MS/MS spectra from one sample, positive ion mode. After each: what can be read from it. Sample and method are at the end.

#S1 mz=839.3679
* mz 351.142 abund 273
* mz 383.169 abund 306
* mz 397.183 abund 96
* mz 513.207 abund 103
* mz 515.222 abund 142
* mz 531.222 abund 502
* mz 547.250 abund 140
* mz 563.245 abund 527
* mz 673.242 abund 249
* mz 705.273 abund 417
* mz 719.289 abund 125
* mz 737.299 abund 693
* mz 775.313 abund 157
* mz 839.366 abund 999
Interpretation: Ion formula probably C39H60NaO18+. Estimated probability 0.63. It comes off at 401 s.
Annotated peaks: 839.366 = C39H60NaO18+ (precursor); 705.273 = C33H46NaO15+; 563.245 = C27H40NaO11+; 547.250 = C27H40NaO10+; 397.183 = C18H30NaO8+; 351.142 = C16H24NaO7+

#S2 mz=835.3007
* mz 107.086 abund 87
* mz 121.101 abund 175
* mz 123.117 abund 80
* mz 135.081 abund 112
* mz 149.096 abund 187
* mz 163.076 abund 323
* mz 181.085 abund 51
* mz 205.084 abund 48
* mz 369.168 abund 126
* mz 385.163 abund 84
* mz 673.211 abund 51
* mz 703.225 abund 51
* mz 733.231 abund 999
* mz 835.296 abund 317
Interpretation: Ion formula probably C38H52NaO19+. Another ion of the same compound would help confirm this. Estimated probability 0.71. It comes off at 395 s.
Annotated peaks: 835.296 = C38H52NaO19+ (precursor); 703.225 = C32H40NaO16+; 673.211 = C31H38NaO15+; 385.163 = C20H26NaO6+; 369.168 = C20H26NaO5+; 205.084 = C10H14NaO3+; 181.085 = C10H13O3+; 123.117 = C9H15+; 107.086 = C8H11+

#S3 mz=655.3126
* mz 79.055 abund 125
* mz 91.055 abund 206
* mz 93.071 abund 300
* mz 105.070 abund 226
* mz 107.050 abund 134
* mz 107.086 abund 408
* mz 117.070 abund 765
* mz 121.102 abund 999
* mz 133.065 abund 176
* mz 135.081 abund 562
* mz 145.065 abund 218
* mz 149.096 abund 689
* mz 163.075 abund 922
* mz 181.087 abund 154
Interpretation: Ion formula probably C36H47O11+. Another ion of the same compound would help confirm this. Estimated probability 0.68. It comes off at 403 s.
Annotated peaks: 181.087 = C10H13O3+; 145.065 = C10H9O+; 133.065 = C9H9O+; 117.070 = C9H9+; 107.086 = C8H11+; 107.050 = C7H7O+; 105.070 = C8H9+; 93.071 = C7H9+; 91.055 = C7H7+; 79.055 = C6H7+

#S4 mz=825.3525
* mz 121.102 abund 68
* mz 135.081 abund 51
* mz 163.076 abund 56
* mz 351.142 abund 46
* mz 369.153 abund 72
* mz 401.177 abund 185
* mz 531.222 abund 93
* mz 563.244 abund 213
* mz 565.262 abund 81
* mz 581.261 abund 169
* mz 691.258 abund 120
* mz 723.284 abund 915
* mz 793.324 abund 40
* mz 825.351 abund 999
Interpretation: Likely formula C38H58O18 ([M+Na]+, ion C38H58NaO18+). Estimated probability 0.80. It comes off at 394 s.
Annotated peaks: 825.351 = C38H58NaO18+ (precursor); 793.324 = C37H54NaO17+ (loss of CH4O); 691.258 = C32H44NaO15+; 581.261 = C29H41O12+; 351.142 = C16H24NaO7+

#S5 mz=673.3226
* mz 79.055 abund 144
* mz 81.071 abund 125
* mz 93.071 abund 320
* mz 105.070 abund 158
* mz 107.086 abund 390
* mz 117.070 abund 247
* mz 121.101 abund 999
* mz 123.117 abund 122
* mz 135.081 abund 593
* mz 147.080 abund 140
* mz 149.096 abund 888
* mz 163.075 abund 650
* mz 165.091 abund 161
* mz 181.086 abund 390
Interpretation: Ion formula probably C36H49O12+. Estimated probability 0.72. It comes off at 393 s.
Annotated peaks: 181.086 = C10H13O3+; 123.117 = C9H15+; 117.070 = C9H9+; 107.086 = C8H11+; 105.070 = C8H9+; 93.071 = C7H9+; 81.071 = C6H9+; 79.055 = C6H7+

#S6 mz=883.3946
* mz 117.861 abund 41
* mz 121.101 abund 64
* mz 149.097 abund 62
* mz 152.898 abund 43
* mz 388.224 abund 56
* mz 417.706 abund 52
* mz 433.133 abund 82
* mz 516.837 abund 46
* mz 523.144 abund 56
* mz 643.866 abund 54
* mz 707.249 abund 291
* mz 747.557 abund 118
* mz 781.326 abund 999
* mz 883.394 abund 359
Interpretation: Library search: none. No confident formula. It comes off at 401 s.

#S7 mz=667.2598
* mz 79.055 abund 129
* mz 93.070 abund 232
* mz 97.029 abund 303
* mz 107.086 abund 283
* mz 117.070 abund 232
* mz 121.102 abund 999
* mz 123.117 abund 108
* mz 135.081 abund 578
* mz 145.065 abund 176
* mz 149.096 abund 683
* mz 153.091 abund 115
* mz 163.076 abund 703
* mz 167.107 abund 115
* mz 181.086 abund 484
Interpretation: Likely formula C32H42O15 ([M+H]+, ion C32H43O15+). Estimated probability 0.72. It comes off at 400 s.
Annotated peaks: 181.086 = C10H13O3+; 153.091 = C9H13O2+; 145.065 = C10H9O+; 123.117 = C9H15+; 117.070 = C9H9+; 107.086 = C8H11+; 97.029 = C5H5O2+; 93.070 = C7H9+; 79.055 = C6H7+

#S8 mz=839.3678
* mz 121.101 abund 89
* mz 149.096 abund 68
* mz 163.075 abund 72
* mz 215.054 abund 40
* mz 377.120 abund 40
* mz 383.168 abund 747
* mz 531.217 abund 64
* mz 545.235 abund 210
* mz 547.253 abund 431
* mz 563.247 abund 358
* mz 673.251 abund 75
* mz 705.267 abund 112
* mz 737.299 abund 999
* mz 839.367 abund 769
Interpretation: Ion formula probably C39H60NaO18+. Estimated probability 0.63. It comes off at 393 s.
Annotated peaks: 839.367 = C39H60NaO18+ (precursor); 545.235 = C27H38NaO10+; 383.168 = C17H28NaO8+; 215.054 = C7H12NaO6+

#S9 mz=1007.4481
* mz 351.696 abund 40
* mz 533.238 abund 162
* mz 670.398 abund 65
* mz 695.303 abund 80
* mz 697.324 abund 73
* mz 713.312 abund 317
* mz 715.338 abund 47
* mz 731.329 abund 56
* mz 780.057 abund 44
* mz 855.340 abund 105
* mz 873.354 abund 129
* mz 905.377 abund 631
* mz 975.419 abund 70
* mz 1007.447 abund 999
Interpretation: Ion formula probably C48H72NaO21+. Estimated probability 0.62. It comes off at 402 s.
Annotated peaks: 1007.447 = C48H72NaO21+ (precursor); 975.419 = C47H68NaO20+ (loss of CH4O); 873.354 = C42H58NaO18+; 713.312 = C36H50NaO13+; 695.303 = C36H48NaO12+

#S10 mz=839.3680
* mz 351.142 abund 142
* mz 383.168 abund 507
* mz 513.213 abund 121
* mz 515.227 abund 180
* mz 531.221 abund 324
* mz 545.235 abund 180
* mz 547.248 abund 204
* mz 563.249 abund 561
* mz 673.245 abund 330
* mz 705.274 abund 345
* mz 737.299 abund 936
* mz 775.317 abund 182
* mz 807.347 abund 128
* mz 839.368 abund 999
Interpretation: Ion formula probably C39H60NaO18+. Estimated probability 0.63. It comes off at 400 s.
Annotated peaks: 839.368 = C39H60NaO18+ (precursor); 705.274 = C33H46NaO15+; 545.235 = C27H38NaO10+; 383.168 = C17H28NaO8+

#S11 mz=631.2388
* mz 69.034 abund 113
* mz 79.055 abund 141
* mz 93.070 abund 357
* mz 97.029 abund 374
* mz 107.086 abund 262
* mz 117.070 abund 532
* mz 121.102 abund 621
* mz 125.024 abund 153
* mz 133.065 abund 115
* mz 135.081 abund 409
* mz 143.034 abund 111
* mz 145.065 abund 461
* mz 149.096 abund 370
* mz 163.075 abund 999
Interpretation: Ion formula probably C32H39O13+. Estimated probability 0.72. It comes off at 399 s.
Annotated peaks: 145.065 = C10H9O+; 143.034 = C6H7O4+; 133.065 = C9H9O+; 125.024 = C6H5O3+; 117.070 = C9H9+; 107.086 = C8H11+; 97.029 = C5H5O2+; 93.070 = C7H9+; 79.055 = C6H7+; 69.034 = C4H5O+

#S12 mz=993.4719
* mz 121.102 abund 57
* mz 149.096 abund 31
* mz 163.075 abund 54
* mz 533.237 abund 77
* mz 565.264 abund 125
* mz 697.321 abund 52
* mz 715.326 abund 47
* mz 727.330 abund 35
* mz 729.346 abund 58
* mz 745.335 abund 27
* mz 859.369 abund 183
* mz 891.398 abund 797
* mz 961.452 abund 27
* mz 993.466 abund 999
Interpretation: Ion formula probably C48H74NaO20+. Another ion of the same compound would help confirm this. Estimated probability 0.53. It comes off at 392 s.
Annotated peaks: 993.466 = C48H74NaO20+ (precursor); 859.369 = C42H60NaO17+; 727.330 = C37H52NaO13+; 697.321 = C36H50NaO12+

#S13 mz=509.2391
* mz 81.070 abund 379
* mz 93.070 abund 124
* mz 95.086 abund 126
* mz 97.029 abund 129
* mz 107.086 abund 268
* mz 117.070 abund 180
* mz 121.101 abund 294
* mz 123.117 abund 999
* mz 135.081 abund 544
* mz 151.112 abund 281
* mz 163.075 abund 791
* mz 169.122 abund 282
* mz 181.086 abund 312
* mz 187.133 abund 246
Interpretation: Likely formula C26H36O10 ([M+H]+, ion C26H37O10+). Estimated probability 0.86. It comes off at 392 s.
Annotated peaks: 187.133 = C10H19O3+; 181.086 = C10H13O3+; 169.122 = C10H17O2+; 151.112 = C10H15O+; 123.117 = C9H15+; 117.070 = C9H9+; 107.086 = C8H11+; 97.029 = C5H5O2+; 95.086 = C7H11+; 93.070 = C7H9+; 81.070 = C6H9+

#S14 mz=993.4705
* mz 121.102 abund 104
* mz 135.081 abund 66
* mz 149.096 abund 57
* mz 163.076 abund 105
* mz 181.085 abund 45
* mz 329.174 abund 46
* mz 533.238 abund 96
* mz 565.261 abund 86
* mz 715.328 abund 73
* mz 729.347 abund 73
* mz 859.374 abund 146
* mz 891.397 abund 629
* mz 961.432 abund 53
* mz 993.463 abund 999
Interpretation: Ion formula probably C48H74NaO20+. Another ion of the same compound would help confirm this. Estimated probability 0.60. It comes off at 393 s.
Annotated peaks: 993.463 = C48H74NaO20+ (precursor); 891.397 = C43H64NaO18+; 859.374 = C42H60NaO17+; 715.328 = C36H52NaO13+; 565.261 = C27H42NaO11+

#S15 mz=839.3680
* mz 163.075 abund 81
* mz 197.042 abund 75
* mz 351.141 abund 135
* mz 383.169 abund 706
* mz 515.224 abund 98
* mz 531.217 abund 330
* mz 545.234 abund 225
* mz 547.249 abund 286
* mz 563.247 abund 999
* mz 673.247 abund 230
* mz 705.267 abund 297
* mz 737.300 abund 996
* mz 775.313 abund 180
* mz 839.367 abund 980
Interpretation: Ion formula probably C39H60NaO18+. Estimated probability 0.63. It comes off at 402 s.
Annotated peaks: 839.367 = C39H60NaO18+ (precursor); 545.234 = C27H38NaO10+; 515.224 = C26H36NaO9+; 351.141 = C16H24NaO7+; 197.042 = C7H10NaO5+

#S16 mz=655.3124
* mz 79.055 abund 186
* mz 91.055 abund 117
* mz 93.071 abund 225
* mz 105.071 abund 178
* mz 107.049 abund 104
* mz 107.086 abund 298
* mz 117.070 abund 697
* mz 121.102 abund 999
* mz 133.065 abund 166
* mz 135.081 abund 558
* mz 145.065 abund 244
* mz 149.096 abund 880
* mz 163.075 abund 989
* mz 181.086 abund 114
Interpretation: Ion formula probably C36H47O11+. Another ion of the same compound would help confirm this. Estimated probability 0.71. It comes off at 396 s.
Annotated peaks: 181.086 = C10H13O3+; 145.065 = C10H9O+; 133.065 = C9H9O+; 117.070 = C9H9+; 107.086 = C8H11+; 107.049 = C7H7O+; 105.071 = C8H9+; 93.071 = C7H9+; 91.055 = C7H7+; 79.055 = C6H7+

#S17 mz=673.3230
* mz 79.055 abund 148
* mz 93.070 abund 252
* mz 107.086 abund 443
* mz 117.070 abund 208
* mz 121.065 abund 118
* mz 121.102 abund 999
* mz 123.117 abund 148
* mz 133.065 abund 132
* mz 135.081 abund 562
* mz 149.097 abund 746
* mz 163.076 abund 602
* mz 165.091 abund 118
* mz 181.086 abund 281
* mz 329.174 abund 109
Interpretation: Ion formula probably C36H49O12+. Estimated probability 0.72. It comes off at 402 s.
Annotated peaks: 329.174 = C20H25O4+; 181.086 = C10H13O3+; 133.065 = C9H9O+; 123.117 = C9H15+; 121.065 = C8H9O+; 117.070 = C9H9+; 107.086 = C8H11+; 93.070 = C7H9+; 79.055 = C6H7+

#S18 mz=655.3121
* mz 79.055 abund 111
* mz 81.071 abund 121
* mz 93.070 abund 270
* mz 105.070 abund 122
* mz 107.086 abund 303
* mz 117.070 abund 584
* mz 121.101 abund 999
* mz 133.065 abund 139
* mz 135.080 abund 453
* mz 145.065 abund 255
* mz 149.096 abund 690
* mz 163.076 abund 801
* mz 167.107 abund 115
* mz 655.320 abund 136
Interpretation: Ion formula probably C36H47O11+. Another ion of the same compound would help confirm this. Estimated probability 0.68. It comes off at 395 s.
Annotated peaks: 145.065 = C10H9O+; 133.065 = C9H9O+; 117.070 = C9H9+; 107.086 = C8H11+; 105.070 = C8H9+; 93.070 = C7H9+; 81.071 = C6H9+; 79.055 = C6H7+

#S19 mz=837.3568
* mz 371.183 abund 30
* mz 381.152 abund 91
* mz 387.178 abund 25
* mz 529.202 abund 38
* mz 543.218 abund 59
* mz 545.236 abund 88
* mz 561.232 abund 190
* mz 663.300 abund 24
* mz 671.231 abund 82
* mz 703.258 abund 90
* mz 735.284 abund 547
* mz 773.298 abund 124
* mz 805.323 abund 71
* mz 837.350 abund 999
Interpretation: Ion formula probably C39H58NaO18+. Estimated probability 0.80. It comes off at 395 s.
Annotated peaks: 837.350 = C39H58NaO18+ (precursor); 805.323 = C38H54NaO17+ (loss of CH4O); 703.258 = C33H44NaO15+; 543.218 = C27H36NaO10+; 529.202 = C26H34NaO10+; 387.178 = C20H28NaO6+; 381.152 = C17H26NaO8+; 371.183 = C20H28NaO5+

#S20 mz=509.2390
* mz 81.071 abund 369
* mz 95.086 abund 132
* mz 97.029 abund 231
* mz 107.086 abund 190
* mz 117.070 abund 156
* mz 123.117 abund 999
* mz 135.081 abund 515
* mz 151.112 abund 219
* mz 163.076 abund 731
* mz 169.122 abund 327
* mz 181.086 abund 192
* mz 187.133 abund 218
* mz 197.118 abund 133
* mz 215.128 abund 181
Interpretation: Likely formula C26H36O10 ([M+H]+, ion C26H37O10+). Estimated probability 0.86. It comes off at 398 s.
Annotated peaks: 215.128 = C11H19O4+; 197.118 = C11H17O3+; 187.133 = C10H19O3+; 181.086 = C10H13O3+; 169.122 = C10H17O2+; 151.112 = C10H15O+; 123.117 = C9H15+; 117.070 = C9H9+; 107.086 = C8H11+; 97.029 = C5H5O2+; 95.086 = C7H11+; 81.071 = C6H9+

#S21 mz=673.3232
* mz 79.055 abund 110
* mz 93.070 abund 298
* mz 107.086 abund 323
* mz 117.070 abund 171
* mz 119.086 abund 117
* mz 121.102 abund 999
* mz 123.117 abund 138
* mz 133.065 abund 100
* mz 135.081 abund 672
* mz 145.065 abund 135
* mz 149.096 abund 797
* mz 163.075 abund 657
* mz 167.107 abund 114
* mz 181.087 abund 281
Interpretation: Ion formula probably C36H49O12+. Estimated probability 0.72. It comes off at 396 s.
Annotated peaks: 181.087 = C10H13O3+; 145.065 = C10H9O+; 133.065 = C9H9O+; 123.117 = C9H15+; 119.086 = C9H11+; 117.070 = C9H9+; 107.086 = C8H11+; 93.070 = C7H9+; 79.055 = C6H7+

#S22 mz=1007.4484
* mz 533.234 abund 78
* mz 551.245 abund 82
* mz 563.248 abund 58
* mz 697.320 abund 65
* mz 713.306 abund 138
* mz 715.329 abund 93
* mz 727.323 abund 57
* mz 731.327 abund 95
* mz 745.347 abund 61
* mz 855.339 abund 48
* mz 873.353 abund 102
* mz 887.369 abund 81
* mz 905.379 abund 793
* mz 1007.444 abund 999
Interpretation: Likely formula C48H72O21 ([M+Na]+, ion C48H72NaO21+). Estimated probability 0.73. It comes off at 396 s.
Annotated peaks: 1007.444 = C48H72NaO21+ (precursor); 873.353 = C42H58NaO18+; 727.323 = C28H55O21+; 715.329 = C36H52NaO13+; 713.306 = C27H53O21+

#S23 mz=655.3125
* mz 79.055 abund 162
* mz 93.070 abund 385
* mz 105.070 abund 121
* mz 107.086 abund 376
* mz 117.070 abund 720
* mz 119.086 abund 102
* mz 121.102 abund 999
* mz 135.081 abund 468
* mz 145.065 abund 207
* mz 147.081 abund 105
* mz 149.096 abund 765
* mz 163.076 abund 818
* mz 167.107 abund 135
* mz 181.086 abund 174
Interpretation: Ion formula probably C36H47O11+. Another ion of the same compound would help confirm this. Estimated probability 0.69. It comes off at 397 s.
Annotated peaks: 181.086 = C10H13O3+; 145.065 = C10H9O+; 119.086 = C9H11+; 117.070 = C9H9+; 107.086 = C8H11+; 105.070 = C8H9+; 93.070 = C7H9+; 79.055 = C6H7+

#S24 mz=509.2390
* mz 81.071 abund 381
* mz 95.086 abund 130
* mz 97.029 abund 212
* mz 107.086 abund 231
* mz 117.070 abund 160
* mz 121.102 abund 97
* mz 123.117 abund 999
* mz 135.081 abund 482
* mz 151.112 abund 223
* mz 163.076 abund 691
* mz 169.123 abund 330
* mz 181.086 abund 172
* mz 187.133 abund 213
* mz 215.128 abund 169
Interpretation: Likely formula C26H36O10 ([M+H]+, ion C26H37O10+). Estimated probability 0.86. It comes off at 397 s.
Annotated peaks: 215.128 = C11H19O4+; 187.133 = C10H19O3+; 181.086 = C10H13O3+; 169.123 = C10H17O2+; 151.112 = C10H15O+; 123.117 = C9H15+; 117.070 = C9H9+; 107.086 = C8H11+; 97.029 = C5H5O2+; 95.086 = C7H11+; 81.071 = C6H9+

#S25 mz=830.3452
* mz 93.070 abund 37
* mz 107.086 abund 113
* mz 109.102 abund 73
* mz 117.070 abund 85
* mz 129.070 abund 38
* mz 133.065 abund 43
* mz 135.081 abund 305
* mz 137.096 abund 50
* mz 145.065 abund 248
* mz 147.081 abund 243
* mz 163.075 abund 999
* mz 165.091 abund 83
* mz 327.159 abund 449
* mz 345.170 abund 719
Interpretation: Ion formula probably C38H56NO19+. Estimated probability 0.72. It comes off at 395 s.
Annotated peaks: 345.170 = C20H25O5+; 327.159 = C20H23O4+; 145.065 = C10H9O+; 137.096 = C9H13O+; 133.065 = C9H9O+; 117.070 = C9H9+; 109.102 = C8H13+; 107.086 = C8H11+

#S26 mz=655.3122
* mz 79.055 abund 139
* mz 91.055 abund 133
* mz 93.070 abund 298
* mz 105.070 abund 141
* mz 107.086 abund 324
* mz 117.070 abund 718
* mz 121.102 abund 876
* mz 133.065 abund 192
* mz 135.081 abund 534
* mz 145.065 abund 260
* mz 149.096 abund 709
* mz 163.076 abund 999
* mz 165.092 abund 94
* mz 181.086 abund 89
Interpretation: Ion formula probably C36H47O11+. Another ion of the same compound would help confirm this. Estimated probability 0.71. It comes off at 401 s.
Annotated peaks: 181.086 = C10H13O3+; 145.065 = C10H9O+; 133.065 = C9H9O+; 117.070 = C9H9+; 107.086 = C8H11+; 105.070 = C8H9+; 93.070 = C7H9+; 91.055 = C7H7+; 79.055 = C6H7+

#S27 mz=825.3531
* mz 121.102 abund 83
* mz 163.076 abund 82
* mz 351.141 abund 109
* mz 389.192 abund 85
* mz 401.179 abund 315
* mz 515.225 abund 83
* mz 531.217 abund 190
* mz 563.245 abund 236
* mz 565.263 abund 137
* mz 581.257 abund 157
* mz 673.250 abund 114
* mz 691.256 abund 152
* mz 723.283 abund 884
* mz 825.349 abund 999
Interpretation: Likely formula C38H58O18 ([M+Na]+, ion C38H58NaO18+). Estimated probability 0.77. It comes off at 393 s.
Annotated peaks: 825.349 = C38H58NaO18+ (precursor); 691.256 = C32H44NaO15+; 563.245 = C27H40NaO11+; 351.141 = C16H24NaO7+

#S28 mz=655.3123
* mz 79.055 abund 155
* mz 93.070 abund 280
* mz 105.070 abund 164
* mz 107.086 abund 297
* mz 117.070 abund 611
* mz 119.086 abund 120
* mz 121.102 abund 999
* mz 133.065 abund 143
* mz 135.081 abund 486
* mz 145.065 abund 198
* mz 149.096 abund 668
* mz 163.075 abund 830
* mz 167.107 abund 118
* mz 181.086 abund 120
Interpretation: Ion formula probably C36H47O11+. Another ion of the same compound would help confirm this. Estimated probability 0.67. It comes off at 394 s.
Annotated peaks: 181.086 = C10H13O3+; 145.065 = C10H9O+; 133.065 = C9H9O+; 119.086 = C9H11+; 117.070 = C9H9+; 107.086 = C8H11+; 105.070 = C8H9+; 93.070 = C7H9+; 79.055 = C6H7+

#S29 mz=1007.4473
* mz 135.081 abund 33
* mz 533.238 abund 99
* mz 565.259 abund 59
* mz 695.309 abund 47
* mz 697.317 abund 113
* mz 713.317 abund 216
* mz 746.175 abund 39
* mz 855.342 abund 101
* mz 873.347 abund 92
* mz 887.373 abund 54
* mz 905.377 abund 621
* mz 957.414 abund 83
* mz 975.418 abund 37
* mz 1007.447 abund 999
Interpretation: Ion formula probably C48H72NaO21+. Estimated probability 0.62. It comes off at 401 s.
Annotated peaks: 1007.447 = C48H72NaO21+ (precursor); 975.418 = C47H68NaO20+ (loss of CH4O); 887.373 = C45H59O18+; 697.317 = C36H50NaO12+

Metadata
Organism: Penstemon hirsutus
MS platform: Orbitrap Fusion
Study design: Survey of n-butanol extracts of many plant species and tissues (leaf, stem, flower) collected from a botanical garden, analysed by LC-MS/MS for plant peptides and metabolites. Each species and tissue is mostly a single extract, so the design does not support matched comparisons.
Material: leaf
Setting: botanical garden, adult live plants
Study: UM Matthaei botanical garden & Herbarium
